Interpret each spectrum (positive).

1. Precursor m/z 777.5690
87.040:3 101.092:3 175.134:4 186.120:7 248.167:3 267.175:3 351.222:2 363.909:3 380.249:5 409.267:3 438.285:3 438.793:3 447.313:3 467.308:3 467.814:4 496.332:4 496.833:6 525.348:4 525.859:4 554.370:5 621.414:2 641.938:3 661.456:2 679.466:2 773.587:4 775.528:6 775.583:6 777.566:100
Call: The ion is C40H82NaO12+. This ion alone may not settle the call. Eluted at 361 s.

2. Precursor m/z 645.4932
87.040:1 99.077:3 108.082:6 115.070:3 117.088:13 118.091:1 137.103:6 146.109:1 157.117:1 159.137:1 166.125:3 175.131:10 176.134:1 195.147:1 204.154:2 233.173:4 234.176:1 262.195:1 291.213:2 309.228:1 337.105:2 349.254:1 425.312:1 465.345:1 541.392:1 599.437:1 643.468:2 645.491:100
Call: Ion formula probably C34H70NaO9+. This ion alone may not settle the call. Eluted at 362 s.

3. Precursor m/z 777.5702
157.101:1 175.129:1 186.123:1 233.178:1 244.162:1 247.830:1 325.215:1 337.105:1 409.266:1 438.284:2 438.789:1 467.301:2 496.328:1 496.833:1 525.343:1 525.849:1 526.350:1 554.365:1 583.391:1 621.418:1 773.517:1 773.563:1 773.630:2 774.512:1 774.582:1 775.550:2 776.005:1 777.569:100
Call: The ion is C40H82NaO12+. This ion alone may not settle the call. Eluted at 360 s.

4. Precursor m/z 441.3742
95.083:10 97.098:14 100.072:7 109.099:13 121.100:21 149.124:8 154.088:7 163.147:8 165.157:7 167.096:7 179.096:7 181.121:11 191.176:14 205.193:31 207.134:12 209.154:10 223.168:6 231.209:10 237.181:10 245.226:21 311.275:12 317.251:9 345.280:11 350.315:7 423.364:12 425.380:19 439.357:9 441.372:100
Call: Ion formula probably C30H49O2+. Eluted at 363 s.

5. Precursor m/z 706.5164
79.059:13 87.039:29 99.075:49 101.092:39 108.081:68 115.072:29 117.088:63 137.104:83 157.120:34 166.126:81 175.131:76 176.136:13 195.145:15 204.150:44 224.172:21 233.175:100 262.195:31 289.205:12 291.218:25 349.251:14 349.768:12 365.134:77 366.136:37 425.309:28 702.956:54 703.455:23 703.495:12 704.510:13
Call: Ion formula probably C41H73NO6P+. This ion alone may not settle the call. Some main peaks are unassigned, so the spectrum may be mixed. Eluted at 357 s.

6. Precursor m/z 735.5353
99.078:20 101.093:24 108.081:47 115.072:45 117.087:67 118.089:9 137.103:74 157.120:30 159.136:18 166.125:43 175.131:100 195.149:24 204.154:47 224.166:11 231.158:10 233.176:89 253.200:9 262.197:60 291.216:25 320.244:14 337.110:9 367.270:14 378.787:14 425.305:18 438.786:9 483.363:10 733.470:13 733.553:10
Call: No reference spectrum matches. No confident formula. Low-mass fragments fit 108.081 C7H10N+. Eluted at 365 s.

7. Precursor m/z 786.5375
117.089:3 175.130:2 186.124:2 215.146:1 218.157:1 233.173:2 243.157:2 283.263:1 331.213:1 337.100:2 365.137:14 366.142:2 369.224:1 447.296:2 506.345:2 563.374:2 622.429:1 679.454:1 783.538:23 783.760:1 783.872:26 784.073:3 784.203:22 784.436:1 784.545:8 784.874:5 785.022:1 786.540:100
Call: Ion formula probably C46H77NO7P+. This ion alone may not settle the call. Eluted at 372 s.

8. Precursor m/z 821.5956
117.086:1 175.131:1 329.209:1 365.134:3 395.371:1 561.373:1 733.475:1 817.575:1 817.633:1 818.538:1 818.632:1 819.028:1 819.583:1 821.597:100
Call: Ion formula probably C42H86NaO13+. This ion alone may not settle the call. Eluted at 359 s.

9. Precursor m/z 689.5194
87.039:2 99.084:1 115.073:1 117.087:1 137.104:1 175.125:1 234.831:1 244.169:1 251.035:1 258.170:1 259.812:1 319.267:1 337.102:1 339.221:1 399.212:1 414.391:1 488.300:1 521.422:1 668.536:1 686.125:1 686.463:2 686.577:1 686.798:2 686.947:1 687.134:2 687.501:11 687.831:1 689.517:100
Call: Ion formula probably C36H74NaO10+. This ion alone may not settle the call. Eluted at 361 s.

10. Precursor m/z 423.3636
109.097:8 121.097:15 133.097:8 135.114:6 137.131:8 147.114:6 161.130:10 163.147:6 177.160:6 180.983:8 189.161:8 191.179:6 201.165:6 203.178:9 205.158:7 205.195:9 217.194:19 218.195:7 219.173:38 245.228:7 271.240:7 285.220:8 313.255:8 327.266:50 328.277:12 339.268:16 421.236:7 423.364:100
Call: C30H47O+; most likely C30H46O as [M+H]+. No structure assigned. Eluted at 358 s.
Fragment ions: 137.131: C10H17+; 161.130: C12H17+; 163.147: C12H19+; 189.161: C14H21+; 191.179: C14H23+; 201.165: C15H21+; 203.178: C15H23+; 205.158: C14H21O+; 205.195: C15H25+; 217.194: C16H25+; 219.173: C15H23O+; 245.228: C18H29+; 271.240: C20H31+; 285.220: C20H29O+; 327.266: C23H35O+ loss of C7H12; 339.268: C24H35O+ loss of C6H12; 423.364: precursor

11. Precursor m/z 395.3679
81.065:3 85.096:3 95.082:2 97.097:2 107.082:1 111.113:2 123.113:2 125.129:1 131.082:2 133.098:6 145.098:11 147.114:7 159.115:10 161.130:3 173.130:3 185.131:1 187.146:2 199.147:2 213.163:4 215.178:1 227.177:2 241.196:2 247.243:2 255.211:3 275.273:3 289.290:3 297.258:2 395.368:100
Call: Ion formula probably C29H47+. A better scan would help confirm this. Eluted at 361 s.

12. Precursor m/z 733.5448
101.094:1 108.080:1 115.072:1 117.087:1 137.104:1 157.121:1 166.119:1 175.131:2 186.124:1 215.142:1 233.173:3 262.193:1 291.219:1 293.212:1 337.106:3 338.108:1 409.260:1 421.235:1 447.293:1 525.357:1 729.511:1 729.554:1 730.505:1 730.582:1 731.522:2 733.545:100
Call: Ion formula probably C38H78NaO11+. This ion alone may not settle the call. Eluted at 361 s.

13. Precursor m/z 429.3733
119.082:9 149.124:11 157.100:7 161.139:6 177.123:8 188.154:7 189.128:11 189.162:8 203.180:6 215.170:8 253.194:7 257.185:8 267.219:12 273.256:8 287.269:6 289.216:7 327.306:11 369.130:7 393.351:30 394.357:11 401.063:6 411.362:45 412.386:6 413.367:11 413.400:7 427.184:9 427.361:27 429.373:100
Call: Ion formula probably C29H49O2+. Eluted at 358 s.

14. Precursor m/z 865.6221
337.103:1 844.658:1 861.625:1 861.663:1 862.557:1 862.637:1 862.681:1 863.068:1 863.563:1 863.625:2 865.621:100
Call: Ion formula probably C44H90NaO14+. This ion alone may not settle the call. Eluted at 358 s.

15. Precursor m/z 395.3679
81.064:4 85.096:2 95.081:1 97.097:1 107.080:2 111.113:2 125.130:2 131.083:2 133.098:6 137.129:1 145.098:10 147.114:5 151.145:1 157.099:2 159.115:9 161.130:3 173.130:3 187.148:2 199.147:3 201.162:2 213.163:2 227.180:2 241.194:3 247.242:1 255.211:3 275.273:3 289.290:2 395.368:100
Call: Ion formula probably C29H47+. Eluted at 360 s.

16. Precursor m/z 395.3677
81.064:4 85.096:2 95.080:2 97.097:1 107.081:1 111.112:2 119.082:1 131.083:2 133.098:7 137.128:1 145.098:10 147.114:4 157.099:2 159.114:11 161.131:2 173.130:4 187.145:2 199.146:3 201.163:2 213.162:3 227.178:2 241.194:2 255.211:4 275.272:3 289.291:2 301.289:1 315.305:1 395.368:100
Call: Ion formula probably C29H47+. A better scan would help confirm this. Eluted at 360 s.

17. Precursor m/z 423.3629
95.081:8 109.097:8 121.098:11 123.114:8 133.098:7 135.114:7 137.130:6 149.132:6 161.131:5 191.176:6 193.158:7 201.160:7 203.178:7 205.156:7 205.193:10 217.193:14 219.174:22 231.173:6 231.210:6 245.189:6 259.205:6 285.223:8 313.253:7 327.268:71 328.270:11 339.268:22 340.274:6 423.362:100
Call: C30H47O+; most likely C30H46O as [M+H]+. No structure assigned. Eluted at 360 s.
Fragment ions: 149.132: C11H17+; 161.131: C12H17+; 193.158: C13H21O+; 203.178: C15H23+; 205.156: C14H21O+; 205.193: C15H25+; 217.193: C16H25+; 219.174: C15H23O+; 231.173: C16H23O+; 231.210: C17H27+; 245.189: C17H25O+; 259.205: C18H27O+; 313.253: C22H33O+; 327.268: C23H35O+ loss of C7H12; 339.268: C24H35O+ loss of C6H12; 423.362: precursor

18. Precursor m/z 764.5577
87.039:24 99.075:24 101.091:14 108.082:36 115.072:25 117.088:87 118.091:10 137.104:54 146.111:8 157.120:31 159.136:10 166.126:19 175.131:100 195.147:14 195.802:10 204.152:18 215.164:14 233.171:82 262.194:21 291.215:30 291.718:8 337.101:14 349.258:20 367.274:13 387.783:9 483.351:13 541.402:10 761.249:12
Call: Tentatively the lipid HexCer 36:2;O3 (C42H79NO9, [M+Na]+). This ion alone may not settle the call. Eluted at 372 s.
Fragment ions: 157.120: C9H17O2+; 159.136: C9H19O2+; 175.131: C9H19O3+; 215.164: C12H23O3+; 233.171: C12H25O4+; 291.215: C15H31O5+; 349.258: C18H37O6+; 483.351: C24H51O9+

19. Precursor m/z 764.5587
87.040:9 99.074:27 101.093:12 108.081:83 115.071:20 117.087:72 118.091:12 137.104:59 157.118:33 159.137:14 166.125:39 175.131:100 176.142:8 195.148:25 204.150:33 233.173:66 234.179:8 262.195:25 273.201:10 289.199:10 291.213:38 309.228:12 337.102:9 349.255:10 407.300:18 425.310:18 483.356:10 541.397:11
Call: Probably HexCer 36:2;O3, C42H79NO9, as [M+Na]+. This ion alone may not settle the call. Eluted at 373 s.
Fragment ions: 108.081: C7H10N+; 159.137: C9H19O2+; 175.131: C9H19O3+; 233.173: C12H25O4+; 289.199: C15H29O5+; 291.213: C15H31O5+; 349.255: C18H37O6+; 407.300: C21H43O7+; 425.310: C21H45O8+

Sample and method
Species: Homo sapiens
Acquired on: maXis
Material: skin
Clinical group: healthy
Study: DrugMetabolism
Tags: fecal, urine, skin, healthy subjects, drug metabolism
Repository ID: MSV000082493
